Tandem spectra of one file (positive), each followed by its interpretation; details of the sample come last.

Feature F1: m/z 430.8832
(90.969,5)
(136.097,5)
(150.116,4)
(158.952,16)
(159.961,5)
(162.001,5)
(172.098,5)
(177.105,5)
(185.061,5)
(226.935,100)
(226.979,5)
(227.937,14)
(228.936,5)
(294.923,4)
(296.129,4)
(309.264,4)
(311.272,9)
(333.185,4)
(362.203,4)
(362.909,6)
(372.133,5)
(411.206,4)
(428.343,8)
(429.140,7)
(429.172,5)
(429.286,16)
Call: Likely inorganic or metal-containing ion. This scan alone may not settle the call. (p = 0.66). Observed at 751 s.

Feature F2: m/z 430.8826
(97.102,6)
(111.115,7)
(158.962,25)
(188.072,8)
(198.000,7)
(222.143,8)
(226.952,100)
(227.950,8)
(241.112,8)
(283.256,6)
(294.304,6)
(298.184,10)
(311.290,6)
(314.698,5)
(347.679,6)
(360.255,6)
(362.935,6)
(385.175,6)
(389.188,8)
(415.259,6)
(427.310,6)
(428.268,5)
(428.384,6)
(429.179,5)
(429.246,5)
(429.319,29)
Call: Likely inorganic or metal-containing ion. This scan alone may not settle the call. (p = 0.63). Observed at 721 s.

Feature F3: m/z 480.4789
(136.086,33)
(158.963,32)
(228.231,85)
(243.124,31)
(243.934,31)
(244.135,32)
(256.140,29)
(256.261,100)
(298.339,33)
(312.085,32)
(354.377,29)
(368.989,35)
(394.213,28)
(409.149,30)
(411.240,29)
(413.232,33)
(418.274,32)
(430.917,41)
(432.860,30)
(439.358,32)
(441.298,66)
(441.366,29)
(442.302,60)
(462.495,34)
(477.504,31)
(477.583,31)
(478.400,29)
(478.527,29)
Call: Tentatively the lipid Cer 31:0;O2 (C31H63NO3, [M+H-H2O]+). Observed at 728 s.

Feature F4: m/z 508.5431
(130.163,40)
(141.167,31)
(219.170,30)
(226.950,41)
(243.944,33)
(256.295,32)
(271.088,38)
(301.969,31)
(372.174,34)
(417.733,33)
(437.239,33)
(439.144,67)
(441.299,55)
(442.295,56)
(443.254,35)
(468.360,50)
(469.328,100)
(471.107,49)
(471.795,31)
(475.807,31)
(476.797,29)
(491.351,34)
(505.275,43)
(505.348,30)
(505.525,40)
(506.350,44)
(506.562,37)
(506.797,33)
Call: Ion formula probably C34H70NO+. This scan alone may not settle the call. Observed at 691 s.

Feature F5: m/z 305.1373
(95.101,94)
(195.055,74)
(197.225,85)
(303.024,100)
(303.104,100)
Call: Ion formula probably C17H21O5+. May be an in-source fragment. Observed at 611 s.

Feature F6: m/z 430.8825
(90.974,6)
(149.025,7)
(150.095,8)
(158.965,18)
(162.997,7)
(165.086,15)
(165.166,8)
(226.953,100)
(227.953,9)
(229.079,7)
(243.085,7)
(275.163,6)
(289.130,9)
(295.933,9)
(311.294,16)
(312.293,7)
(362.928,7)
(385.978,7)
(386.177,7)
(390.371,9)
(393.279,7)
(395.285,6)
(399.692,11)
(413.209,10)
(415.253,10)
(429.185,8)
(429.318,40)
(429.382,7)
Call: Likely inorganic or metal-containing ion. This scan alone may not settle the call. (p = 0.72). Observed at 700 s.

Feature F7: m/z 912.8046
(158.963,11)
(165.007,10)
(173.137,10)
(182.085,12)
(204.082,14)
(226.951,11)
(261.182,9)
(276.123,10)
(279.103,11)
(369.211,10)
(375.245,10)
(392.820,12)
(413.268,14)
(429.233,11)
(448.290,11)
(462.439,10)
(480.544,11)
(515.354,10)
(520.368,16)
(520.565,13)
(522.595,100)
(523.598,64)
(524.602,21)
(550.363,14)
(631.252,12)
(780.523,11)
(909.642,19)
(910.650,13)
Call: Ion formula probably C58H106NO6+. Observed at 610 s.

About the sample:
Sample origin: Cyanobacteria
MS platform: maXis
Preparation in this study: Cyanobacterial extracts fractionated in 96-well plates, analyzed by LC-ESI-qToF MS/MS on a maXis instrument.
Method: LC-ESI-qToF MS/MS, maXis
Study: Cyanobacteria
